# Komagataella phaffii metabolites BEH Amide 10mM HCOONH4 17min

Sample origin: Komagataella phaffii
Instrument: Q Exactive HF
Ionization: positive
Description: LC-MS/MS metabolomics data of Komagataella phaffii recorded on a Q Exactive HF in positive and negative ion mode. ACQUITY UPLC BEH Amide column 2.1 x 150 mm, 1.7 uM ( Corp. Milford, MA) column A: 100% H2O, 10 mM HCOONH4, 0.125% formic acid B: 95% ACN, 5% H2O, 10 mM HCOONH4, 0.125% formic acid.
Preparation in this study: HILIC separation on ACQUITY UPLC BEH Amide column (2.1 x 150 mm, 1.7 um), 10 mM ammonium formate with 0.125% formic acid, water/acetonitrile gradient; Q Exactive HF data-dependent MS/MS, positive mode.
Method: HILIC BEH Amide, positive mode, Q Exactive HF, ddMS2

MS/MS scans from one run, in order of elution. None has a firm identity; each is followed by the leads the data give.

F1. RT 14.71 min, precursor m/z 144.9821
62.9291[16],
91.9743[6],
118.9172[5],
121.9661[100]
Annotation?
Likely inorganic or metal-containing ion.

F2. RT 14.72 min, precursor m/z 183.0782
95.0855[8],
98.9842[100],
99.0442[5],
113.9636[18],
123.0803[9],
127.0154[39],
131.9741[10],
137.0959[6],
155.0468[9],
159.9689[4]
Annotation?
[M+H]+ of C6H15O4P; probably Triethyl phosphate, CCOP(=O)(OCC)OCC or a near isomer. Class: Organic phosphoric acids and derivatives.
Chance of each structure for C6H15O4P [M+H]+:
  Triethyl phosphate, CCOP(=O)(OCC)OCC (48%)
  not listed (52%)
Assigned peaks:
  155.0468 = C4H12O4P+ (loss of C2H4)
  127.0154 = C2H8O4P+ (loss of C4H8)
  98.9842 = H4O4P+ (loss of C6H12)

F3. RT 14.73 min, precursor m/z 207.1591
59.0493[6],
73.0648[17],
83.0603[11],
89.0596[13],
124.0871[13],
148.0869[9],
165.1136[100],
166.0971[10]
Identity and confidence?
Ion C10H23O4+, likely [M+H]+ of C10H22O4; structure open.

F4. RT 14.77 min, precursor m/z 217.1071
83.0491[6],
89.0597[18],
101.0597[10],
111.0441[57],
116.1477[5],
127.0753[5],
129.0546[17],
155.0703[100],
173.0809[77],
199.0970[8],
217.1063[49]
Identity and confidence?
Tentatively Lactone G (AA-DEG), O=C1CCCCC(=O)OCCOCCO1 or a related isomer (C10H16O5, [M+H]+).
Chance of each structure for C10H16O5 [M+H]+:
  Lactone G (AA-DEG), O=C1CCCCC(=O)OCCOCCO1 (34%)
  not listed (66%)
Assigned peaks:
  217.1063 = precursor
  199.0970 = C10H15O4+ (loss of H2O)
  173.0809 = C8H13O4+ (loss of C2H4O)
  155.0703 = C8H11O3+ (loss of C2H6O2)
  129.0546 = C6H9O3+ (loss of C4H8O2)
  127.0753 = C7H11O2+ (loss of C3H6O3)
  111.0441 = C6H7O2+
  101.0597 = C5H9O2+
  89.0597 = C4H9O2+
  83.0491 = C5H7O+

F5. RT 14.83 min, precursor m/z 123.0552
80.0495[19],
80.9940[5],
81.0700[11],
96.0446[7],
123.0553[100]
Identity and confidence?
Tentatively Nicotinamide, NC(=O)c1cccnc1 or a related isomer (C6H6N2O, [M+H]+). Class: Pyridines and derivatives.
Chance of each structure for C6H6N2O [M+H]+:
  Nicotinamide, NC(=O)c1cccnc1 (37%)
  Isonicotinamide, NC(=O)c1ccncc1 (15%)
  not listed (48%)
Assigned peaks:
  123.0553 = precursor
  96.0446 = C5H6NO+ (loss of HCN)
  80.0495 = C5H6N+ (loss of HNCO)

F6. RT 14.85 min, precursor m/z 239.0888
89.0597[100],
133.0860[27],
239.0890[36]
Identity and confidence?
[M+Na]+ of C10H16O5; best candidate, uncertain: Lactone G (AA-DEG), O=C1CCCCC(=O)OCCOCCO1. This ion alone may not settle the call.
Assigned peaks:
  239.0890 = precursor
  133.0860 = C6H13O3+
  89.0597 = C4H9O2+

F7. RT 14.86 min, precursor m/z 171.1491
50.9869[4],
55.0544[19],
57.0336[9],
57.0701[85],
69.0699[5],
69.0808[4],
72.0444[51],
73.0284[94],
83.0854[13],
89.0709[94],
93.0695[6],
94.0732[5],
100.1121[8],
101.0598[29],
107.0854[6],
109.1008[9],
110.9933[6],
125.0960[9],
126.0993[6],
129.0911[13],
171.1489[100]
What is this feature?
Ion C9H19N2O+, likely [M+H]+ of C9H18N2O; structure open.
Chance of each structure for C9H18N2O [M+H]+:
  3-Cyclohexyl-1,1-dimethylurea, CN(C)C(=O)NC1CCCCC1 (15%)
  not listed (85%)
Assigned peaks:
  171.1489 = precursor
  125.0960 = C8H13O+ (loss of CH6N2)
  109.1008 = C8H13+ (loss of CH6N2O)
  107.0854 = C8H11+ (loss of CH8N2O)
  100.1121 = C6H14N+ (loss of C3H5NO)
  93.0695 = C7H9+ (loss of C2H10N2O)
  89.0709 = C3H9N2O+ (loss of C6H10)
  83.0854 = C6H11+ (loss of C3H8N2O)
  72.0444 = C3H6NO+ (loss of C6H13N)
  69.0699 = C5H9+
  57.0701 = C4H9+
  57.0336 = C3H5O+
  55.0544 = C4H7+

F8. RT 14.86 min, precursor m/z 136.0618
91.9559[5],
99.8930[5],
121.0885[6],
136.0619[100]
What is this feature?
Tentative composition C5H6N5+.

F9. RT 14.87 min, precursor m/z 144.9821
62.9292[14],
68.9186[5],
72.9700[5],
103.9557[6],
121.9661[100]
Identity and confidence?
Likely inorganic or metal-containing ion.

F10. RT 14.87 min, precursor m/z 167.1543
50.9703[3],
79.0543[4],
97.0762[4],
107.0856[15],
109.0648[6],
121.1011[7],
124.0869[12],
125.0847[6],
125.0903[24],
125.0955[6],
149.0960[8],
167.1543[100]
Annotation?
Tentative composition C10H19N2+. The call may need more than this one scan.

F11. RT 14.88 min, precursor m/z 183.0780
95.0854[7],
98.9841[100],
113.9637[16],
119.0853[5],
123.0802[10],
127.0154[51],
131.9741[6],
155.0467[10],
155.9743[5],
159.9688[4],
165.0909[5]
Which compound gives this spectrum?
Best structure, with high confidence: Triethyl phosphate, CCOP(=O)(OCC)OCC (C6H15O4P, [M+H]+). Class: Organic phosphoric acids and derivatives. This scan alone may not settle the call.
Chance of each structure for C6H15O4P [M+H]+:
  Triethyl phosphate, CCOP(=O)(OCC)OCC (91%)
  not listed (9%)
Assigned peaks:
  155.0467 = C4H12O4P+ (loss of C2H4)
  127.0154 = C2H8O4P+ (loss of C4H8)
  98.9841 = H4O4P+ (loss of C6H12)

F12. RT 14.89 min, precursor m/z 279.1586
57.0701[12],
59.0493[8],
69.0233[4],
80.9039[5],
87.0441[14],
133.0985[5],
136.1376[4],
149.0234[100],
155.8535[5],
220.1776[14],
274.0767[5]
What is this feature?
Ion C16H23O4+, likely [M+H]+ of C16H22O4; structure open. Class: Benzene and substituted derivatives.
Chance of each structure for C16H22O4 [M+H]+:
  Dibutyl phthalate, CCCCOC(=O)c1ccccc1C(=O)OCCCC (39%)
  Diisobutyl phthalate, CC(C)COC(=O)c1ccccc1C(=O)OCC(C)C (9%)
  Octyl hydrogen phthalate, CCCCCCCCOC(=O)c1ccccc1C(=O)O (3%)
  not listed (49%)
Assigned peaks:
  149.0234 = C8H5O3+
  87.0441 = C4H7O2+
  59.0493 = C3H7O+
  57.0701 = C4H9+

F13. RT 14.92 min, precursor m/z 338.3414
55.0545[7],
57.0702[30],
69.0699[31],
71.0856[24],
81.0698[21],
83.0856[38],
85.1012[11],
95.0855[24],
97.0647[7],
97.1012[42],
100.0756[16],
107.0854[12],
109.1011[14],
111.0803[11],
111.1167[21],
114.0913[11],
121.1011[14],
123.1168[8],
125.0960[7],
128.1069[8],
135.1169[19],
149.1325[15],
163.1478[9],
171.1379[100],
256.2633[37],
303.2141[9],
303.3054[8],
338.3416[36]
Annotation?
The ion is C22H44NO+.
Assigned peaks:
  338.3416 = precursor
  303.3054 = C22H39+ (loss of H2O + NH3)
  256.2633 = C16H34NO+ (loss of C6H10)
  163.1478 = C12H19+
  149.1325 = C11H17+
  135.1169 = C10H15+
  128.1069 = C7H14NO+
  125.0960 = C8H13O+
  123.1168 = C9H15+
  121.1011 = C9H13+
  114.0913 = C6H12NO+
  111.1167 = C8H15+
  111.0803 = C7H11O+
  109.1011 = C8H13+
  107.0854 = C8H11+
  100.0756 = C5H10NO+
  97.1012 = C7H13+
  97.0647 = C6H9O+
  95.0855 = C7H11+
  85.1012 = C6H13+
  83.0856 = C6H11+
  81.0698 = C6H9+
  71.0856 = C5H11+
  69.0699 = C5H9+
  57.0702 = C4H9+
  55.0545 = C4H7+

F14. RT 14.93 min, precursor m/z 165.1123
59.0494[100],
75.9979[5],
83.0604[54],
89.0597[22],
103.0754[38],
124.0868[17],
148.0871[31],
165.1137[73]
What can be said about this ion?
Possibly a dimer of the ion at 83.0604. Low-mass fragments fit 148.0871 C8H10N3+, 124.0868 C6H10N3+, 103.0754 C5H11O2+, 89.0597 C4H9O2+, 83.0604 C4H7N2+, 59.0494 C3H7O+. No confident formula. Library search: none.

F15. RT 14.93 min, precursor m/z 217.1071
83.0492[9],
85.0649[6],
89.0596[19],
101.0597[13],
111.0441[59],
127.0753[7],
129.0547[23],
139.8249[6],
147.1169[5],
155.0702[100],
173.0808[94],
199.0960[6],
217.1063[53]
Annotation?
Tentatively Lactone G (AA-DEG), O=C1CCCCC(=O)OCCOCCO1 or a related isomer (C10H16O5, [M+H]+).
Chance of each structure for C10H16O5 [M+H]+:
  Lactone G (AA-DEG), O=C1CCCCC(=O)OCCOCCO1 (34%)
  not listed (66%)
Assigned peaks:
  217.1063 = precursor
  199.0960 = C10H15O4+ (loss of H2O)
  173.0808 = C8H13O4+ (loss of C2H4O)
  155.0702 = C8H11O3+ (loss of C2H6O2)
  129.0547 = C6H9O3+ (loss of C4H8O2)
  127.0753 = C7H11O2+ (loss of C3H6O3)
  111.0441 = C6H7O2+
  101.0597 = C5H9O2+
  89.0596 = C4H9O2+
  85.0649 = C5H9O+
  83.0492 = C5H7O+

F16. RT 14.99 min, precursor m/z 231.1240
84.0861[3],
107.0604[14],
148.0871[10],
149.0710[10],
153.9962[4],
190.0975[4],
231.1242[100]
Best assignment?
Ion C12H15N4O+, likely [M+H]+ of C12H14N4O; structure open.
Assigned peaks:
  231.1242 = precursor
  190.0975 = C10H12N3O+ (loss of C2H3N)
  149.0710 = C8H9N2O+ (loss of C4H6N2)
  148.0871 = C8H10N3+ (loss of C4H5NO)
  107.0604 = C6H7N2+

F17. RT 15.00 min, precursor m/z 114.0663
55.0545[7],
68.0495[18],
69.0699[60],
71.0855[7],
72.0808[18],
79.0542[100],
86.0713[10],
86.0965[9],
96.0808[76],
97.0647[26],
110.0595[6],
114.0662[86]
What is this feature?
The ion is C4H8N3O+. This scan alone may not settle the call.

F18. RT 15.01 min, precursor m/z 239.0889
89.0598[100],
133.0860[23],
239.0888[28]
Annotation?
[M+Na]+ of C10H16O5; best candidate, uncertain: Lactone G (AA-DEG), O=C1CCCCC(=O)OCCOCCO1. This ion alone may not settle the call.
Assigned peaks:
  239.0888 = precursor
  133.0860 = C6H13O3+
  89.0598 = C4H9O2+

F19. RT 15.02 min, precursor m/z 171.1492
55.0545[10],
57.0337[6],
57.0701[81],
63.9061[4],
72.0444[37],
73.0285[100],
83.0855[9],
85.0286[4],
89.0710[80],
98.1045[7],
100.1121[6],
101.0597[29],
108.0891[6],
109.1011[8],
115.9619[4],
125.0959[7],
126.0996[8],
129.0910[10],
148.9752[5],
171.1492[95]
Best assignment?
Ion C9H19N2O+, likely [M+H]+ of C9H18N2O; structure open.
Chance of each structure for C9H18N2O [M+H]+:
  3-Cyclohexyl-1,1-dimethylurea, CN(C)C(=O)NC1CCCCC1 (27%)
  N,N,4,4,6-pentamethyl-5,6-dihydro-1,3-oxazin-2-amine, CC1CC(C)(C)N=C(N(C)C)O1 (5%)
  not listed (68%)
Assigned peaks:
  171.1492 = precursor
  125.0959 = C8H13O+ (loss of CH6N2)
  109.1011 = C8H13+ (loss of CH6N2O)
  100.1121 = C6H14N+ (loss of C3H5NO)
  89.0710 = C3H9N2O+ (loss of C6H10)
  83.0855 = C6H11+ (loss of C3H8N2O)
  72.0444 = C3H6NO+ (loss of C6H13N)
  57.0701 = C4H9+
  57.0337 = C3H5O+
  55.0545 = C4H7+
